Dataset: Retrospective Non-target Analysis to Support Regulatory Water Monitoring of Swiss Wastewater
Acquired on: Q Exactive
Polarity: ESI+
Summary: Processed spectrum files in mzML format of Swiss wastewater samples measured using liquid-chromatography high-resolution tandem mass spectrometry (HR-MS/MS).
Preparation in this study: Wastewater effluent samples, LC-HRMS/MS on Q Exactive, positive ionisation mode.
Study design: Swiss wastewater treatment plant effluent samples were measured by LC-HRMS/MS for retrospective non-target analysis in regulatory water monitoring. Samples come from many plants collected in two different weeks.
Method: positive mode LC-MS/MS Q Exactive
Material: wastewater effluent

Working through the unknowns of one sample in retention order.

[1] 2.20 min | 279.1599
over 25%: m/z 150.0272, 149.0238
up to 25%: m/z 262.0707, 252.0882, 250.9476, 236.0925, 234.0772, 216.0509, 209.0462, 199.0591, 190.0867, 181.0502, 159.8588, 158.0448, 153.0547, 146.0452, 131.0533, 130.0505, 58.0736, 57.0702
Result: Likely formula C16H22O4 ([M+H]+, ion C16H23O4+). Much of the strong signal is not assigned to this ion.

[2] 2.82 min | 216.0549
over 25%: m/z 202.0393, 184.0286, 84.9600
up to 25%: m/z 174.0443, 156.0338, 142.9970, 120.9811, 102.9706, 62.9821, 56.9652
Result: Probably not a sample metabolite as such: calcium adduct ion, CaC7H14NO4+. (p = 0.68)

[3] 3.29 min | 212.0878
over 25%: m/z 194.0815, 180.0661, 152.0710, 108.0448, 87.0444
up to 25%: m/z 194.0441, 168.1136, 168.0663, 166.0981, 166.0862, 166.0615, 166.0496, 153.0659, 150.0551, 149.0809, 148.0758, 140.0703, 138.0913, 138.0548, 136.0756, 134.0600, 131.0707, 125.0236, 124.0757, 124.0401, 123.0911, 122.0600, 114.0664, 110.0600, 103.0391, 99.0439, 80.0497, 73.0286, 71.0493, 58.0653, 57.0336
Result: Small ions: 131.0707 C6H11O3+, 103.0391 C4H7O3+, 99.0439 C5H7O2+, 87.0444 C4H7O2+, 73.0286 C3H5O2+, 71.0493 C4H7O+, 58.0653 C3H8N+, 57.0336 C3H5O+. No formula scored well. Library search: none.

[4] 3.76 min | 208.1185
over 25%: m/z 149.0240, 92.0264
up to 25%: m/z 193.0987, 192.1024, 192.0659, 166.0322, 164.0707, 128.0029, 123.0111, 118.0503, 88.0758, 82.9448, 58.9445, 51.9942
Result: Small ions: 118.0503 C4H8NO3+, 88.0758 C4H10NO+. No formula scored well. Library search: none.

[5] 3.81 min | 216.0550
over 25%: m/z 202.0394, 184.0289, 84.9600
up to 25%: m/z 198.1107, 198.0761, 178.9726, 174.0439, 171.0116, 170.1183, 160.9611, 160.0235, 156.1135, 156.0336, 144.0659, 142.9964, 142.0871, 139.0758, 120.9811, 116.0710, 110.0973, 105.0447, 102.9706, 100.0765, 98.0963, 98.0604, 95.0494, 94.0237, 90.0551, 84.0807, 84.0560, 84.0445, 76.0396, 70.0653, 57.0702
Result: Probably not a sample metabolite as such: calcium adduct ion, CaC7H14NO4+. (p = 0.68)

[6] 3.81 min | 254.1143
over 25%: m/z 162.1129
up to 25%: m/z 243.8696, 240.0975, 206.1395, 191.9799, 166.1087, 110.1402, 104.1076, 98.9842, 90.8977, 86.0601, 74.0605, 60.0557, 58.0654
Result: Small ions: 162.1129 C7H16NO3+, 104.1076 C5H14NO+, 86.0601 C4H8NO+, 74.0605 C3H8NO+, 58.0654 C3H8N+. Tentative formulas, best first: C11H16N3O4+ (score 0.29, explains 49%). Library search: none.

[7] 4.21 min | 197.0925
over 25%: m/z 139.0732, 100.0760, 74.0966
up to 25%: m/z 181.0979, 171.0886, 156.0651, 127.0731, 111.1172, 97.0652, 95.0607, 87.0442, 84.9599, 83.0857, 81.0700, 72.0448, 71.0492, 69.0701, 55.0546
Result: Small ions: 100.0760 C5H10NO+, 69.0701 C5H9+. No formula scored well. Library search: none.

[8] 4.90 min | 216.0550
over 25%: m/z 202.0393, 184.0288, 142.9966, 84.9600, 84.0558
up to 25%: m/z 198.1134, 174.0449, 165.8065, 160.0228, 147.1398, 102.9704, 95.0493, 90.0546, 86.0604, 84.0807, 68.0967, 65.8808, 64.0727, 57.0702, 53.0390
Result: Losses from the precursor: CH4O to 184.0288. Small ions: 95.0493 C6H7O+, 86.0604 C4H8NO+, 84.0807 C5H10N+, 84.0558 C3H6N3+, 53.0390 C4H5+. No formula scored well. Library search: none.

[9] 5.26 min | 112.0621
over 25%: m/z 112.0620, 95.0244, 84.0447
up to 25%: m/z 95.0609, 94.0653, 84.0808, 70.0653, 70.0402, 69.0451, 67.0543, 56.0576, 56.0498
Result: Ion formula C3H6N5+; adduct and structure open.

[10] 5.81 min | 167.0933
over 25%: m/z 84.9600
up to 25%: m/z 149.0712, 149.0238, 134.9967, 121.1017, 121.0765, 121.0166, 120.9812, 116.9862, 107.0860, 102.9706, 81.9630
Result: Small ions: 121.0765 C7H9N2+. No formula scored well. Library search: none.

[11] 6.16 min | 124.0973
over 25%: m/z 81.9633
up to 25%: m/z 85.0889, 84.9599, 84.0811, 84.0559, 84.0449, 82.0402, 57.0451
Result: No formula scored well. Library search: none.

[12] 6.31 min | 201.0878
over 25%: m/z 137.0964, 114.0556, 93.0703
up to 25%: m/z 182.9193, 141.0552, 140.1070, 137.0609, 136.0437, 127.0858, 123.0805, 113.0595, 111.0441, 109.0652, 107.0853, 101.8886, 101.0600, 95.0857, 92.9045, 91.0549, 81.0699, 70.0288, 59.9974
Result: Small ions: 141.0552 C7H9O3+, 137.0964 C9H13O+, 123.0805 C8H11O+, 114.0556 C5H8NO2+, 111.0441 C6H7O2+, 109.0652 C7H9O+, 101.0600 C5H9O2+, 95.0857 C7H11+, 93.0703 C7H9+, 81.0699 C6H9+, 70.0288 C3H4NO+. No formula scored well. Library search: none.

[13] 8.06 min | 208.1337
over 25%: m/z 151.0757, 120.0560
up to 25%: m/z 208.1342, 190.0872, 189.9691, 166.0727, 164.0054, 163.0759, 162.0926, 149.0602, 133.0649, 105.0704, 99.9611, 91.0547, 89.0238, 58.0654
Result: Ion formula C12H18NO2+; adduct and structure open. A better scan would help confirm this.

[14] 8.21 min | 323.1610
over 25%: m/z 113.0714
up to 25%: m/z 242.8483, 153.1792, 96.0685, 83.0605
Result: Tentative formulas, best first: C16H23N2O5+ (score 0.67, explains 78%). The first would be C16H22N2O5 as [M+H]+. Assuming C16H23N2O5+: fragment formulas: 113.0714 C5H9N2O+, 83.0605 C4H7N2+. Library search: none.

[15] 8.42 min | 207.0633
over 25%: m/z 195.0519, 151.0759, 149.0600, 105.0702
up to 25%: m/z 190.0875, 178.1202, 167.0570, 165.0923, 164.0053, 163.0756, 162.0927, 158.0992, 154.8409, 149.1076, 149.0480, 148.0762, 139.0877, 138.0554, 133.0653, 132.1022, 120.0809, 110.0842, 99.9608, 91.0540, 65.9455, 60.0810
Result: Small ions: 151.0759 C9H11O2+, 138.0554 C7H8NO2+, 105.0702 C8H9+, 91.0540 C7H7+, 60.0810 C3H10N+. No formula scored well. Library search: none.

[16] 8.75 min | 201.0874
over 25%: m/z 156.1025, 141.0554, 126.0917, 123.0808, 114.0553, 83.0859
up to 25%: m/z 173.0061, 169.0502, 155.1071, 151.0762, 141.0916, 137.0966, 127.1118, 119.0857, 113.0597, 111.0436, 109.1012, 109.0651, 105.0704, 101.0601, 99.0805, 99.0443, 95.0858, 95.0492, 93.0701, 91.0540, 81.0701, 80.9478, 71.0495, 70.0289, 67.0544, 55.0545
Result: Likely formula C8H12N2O4 ([M+H]+, ion C8H13N2O4+). (p = 0.72).
Peaks: 141.0554: C7H9O3+ loss of CH4N2O; 126.0917: C7H12NO+ loss of CHNO3; 114.0553: C5H8NO2+ loss of C3H5NO2; 113.0597: C6H9O2+ loss of C2H4N2O2; 111.0436: C6H7O2+ loss of C2H6N2O2; 109.0651: C7H9O+ loss of CH4N2O3; 101.0601: C5H9O2+ loss of C3H4N2O2; 99.0805: C6H11O+ loss of C2H2N2O3; 99.0443: C5H7O2+ loss of C3H6N2O2; 95.0858: C7H11+ loss of CH2N2O4; 95.0492: C6H7O+ loss of C2H6N2O3; 93.0701: C7H9+ loss of CH4N2O4; 91.0540: C7H7+ loss of CH6N2O4; 83.0859: C6H11+ loss of C2H2N2O4; 81.0701: C6H9+ loss of C2H4N2O4; 71.0495: C4H7O+ loss of C4H6N2O3; 70.0289: C3H4NO+ loss of C5H9NO3; 67.0544: C5H7+ loss of C3H6N2O4; 55.0545: C4H7+ loss of C4H6N2O4
